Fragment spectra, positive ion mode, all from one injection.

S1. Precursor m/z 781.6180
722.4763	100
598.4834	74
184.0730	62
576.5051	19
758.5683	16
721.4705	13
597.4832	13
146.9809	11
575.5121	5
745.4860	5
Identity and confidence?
Composition C45H86N2O6P+; not identified further. Likely class: Sphingolipids. Elutes at 380 s.
Assigned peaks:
- 184.0730 C5H15NO4P+

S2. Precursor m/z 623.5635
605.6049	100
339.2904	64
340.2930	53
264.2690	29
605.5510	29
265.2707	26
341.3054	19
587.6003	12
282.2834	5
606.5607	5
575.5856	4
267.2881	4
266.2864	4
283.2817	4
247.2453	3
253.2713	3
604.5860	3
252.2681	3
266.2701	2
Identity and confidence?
Composition C39H75O5+; not identified further. Much of the strong signal is not assigned to this ion. Elutes at 506 s.

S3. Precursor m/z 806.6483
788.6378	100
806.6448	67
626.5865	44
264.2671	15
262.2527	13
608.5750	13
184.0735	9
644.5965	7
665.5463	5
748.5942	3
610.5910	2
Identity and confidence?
Precursor loses H2O to 788.6378, C6H12O6 to 626.5865. Elutes at 426 s.

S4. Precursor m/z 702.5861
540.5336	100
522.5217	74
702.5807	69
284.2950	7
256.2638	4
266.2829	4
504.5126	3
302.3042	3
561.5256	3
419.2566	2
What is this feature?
Precursor loses C6H10O5 to 540.5336, C6H12O6 to 522.5217. Elutes at 382 s.

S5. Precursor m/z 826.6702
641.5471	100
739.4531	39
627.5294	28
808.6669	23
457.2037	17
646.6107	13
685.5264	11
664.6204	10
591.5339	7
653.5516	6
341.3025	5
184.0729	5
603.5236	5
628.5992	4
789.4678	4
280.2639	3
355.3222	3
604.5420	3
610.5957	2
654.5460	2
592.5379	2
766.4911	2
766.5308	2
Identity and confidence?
Precursor loses C6H10O5 to 664.6204, C6H12O6 to 646.6107. Elutes at 360 s.

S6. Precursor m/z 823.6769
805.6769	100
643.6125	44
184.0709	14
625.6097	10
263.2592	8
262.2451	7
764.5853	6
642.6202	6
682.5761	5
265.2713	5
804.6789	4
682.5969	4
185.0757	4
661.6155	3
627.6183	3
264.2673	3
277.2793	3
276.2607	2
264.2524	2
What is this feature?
Composition C48H91N2O8+; not identified further. Another ion of the same compound would help confirm this. Elutes at 467 s.

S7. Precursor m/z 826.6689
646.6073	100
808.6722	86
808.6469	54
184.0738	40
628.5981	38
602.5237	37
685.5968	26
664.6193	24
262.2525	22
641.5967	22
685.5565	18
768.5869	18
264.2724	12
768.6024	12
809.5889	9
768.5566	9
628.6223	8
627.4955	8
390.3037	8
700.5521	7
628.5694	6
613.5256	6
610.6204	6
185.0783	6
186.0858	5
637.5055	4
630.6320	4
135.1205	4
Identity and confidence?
Precursor loses C6H10O5 to 664.6193, C6H12O6 to 646.6073. Elutes at 393 s.

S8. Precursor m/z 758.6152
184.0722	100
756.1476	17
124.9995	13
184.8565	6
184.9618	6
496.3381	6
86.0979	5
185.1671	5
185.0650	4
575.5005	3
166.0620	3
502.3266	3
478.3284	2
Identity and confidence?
Likely formula C42H81N2O6P ([M+NH4]+, ion C42H85N3O6P+). Elutes at 379 s.
Assigned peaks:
- 124.9995 C2H6O4P+
- 184.0722 C7H10N3O3+

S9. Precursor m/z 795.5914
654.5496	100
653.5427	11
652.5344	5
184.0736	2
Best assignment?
Ion formula probably C44H84NaO10+. Another ion of the same compound would help confirm this. Elutes at 414 s.

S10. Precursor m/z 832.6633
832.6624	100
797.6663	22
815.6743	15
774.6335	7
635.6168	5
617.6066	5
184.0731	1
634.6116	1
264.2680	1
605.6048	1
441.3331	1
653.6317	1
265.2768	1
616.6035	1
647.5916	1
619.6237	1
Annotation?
Ion formula probably C48H91NNaO8+. Elutes at 474 s.

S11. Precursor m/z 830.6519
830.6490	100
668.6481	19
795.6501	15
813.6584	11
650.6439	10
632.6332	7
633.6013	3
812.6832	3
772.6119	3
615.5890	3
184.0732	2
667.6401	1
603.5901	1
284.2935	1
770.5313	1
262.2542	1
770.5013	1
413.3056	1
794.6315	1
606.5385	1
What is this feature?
Probably HexCer 42:3;O2, C48H89NO8, as [M+Na]+. Another ion of the same compound would help confirm this. Elutes at 452 s.
Assigned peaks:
- 184.0732 C10H11NNaO+
- 262.2542 C18H32N+
- 284.2935 C18H38NO+
- 615.5890 C45H75+
- 633.6013 C45H77O+ (loss of C3H12NNaO7)
- 650.6439 C42H84NO3+ (loss of C6H5NaO5)
- 830.6490 C48H89NNaO8+ precursor

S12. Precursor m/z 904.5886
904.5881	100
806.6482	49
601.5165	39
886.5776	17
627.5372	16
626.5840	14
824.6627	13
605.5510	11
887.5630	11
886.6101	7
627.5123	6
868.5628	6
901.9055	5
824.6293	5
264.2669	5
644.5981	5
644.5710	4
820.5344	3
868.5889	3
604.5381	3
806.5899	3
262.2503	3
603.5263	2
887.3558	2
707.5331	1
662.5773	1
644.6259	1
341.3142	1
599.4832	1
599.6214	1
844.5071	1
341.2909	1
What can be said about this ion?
Ion formula probably C47H87NO13P+. Elutes at 363 s.
Assigned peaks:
- 601.5165 C39H69O4+
- 605.5510 C39H73O4+
- 627.5372 C41H71O4+
- 644.5710 C38H79NO4P+
- 644.5981 C42H78NO3+
- 806.5899 C43H85NO10P+ (loss of C4H2O3)
- 820.5344 C42H79NO12P+ (loss of C5H8O)
- 824.6293 C47H86NO10+ (loss of HPO3)
- 886.5776 C47H85NO12P+ (loss of H2O)
- 887.5630 C47H84O13P+ (loss of NH3)
- 904.5881 C47H87NO13P+ precursor

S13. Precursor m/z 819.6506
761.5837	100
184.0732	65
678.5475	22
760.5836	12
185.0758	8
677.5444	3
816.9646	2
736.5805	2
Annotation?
Ion formula probably C45H90N2O8P+. Elutes at 401 s.

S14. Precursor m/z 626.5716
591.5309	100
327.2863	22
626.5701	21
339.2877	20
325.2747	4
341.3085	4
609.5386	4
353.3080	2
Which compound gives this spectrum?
Ion formula probably C38H76NO5+. The call may need more than this one scan. Elutes at 493 s.

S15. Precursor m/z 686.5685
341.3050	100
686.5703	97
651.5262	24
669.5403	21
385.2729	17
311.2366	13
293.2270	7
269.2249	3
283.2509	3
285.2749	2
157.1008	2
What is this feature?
Ion formula probably C43H76NO5+. Elutes at 478 s.
Assigned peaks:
- 293.2270 C22H29+
- 311.2366 C22H31O+
- 341.3050 C21H41O3+
- 385.2729 C25H37O3+
- 686.5703 C43H76NO5+ precursor

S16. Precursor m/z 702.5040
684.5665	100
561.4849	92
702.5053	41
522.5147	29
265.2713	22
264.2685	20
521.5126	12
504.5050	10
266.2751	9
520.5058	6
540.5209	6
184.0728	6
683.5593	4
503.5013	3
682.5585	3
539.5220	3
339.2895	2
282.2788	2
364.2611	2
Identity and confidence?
Composition C38H73NO8P+; not identified further. Likely class: Glycerophospholipids. Elutes at 361 s.
Assigned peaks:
- 184.0728 C5H15NO4P+
- 264.2685 C18H34N+
- 561.4849 C36H65O4+ (loss of C2H8NO4P)
- 702.5053 C38H73NO8P+ precursor

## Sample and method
Source: Mus musculus
Run details: health: diabetic; enos background: +/+; genotype: db/db; material: sciatic nerve
Study: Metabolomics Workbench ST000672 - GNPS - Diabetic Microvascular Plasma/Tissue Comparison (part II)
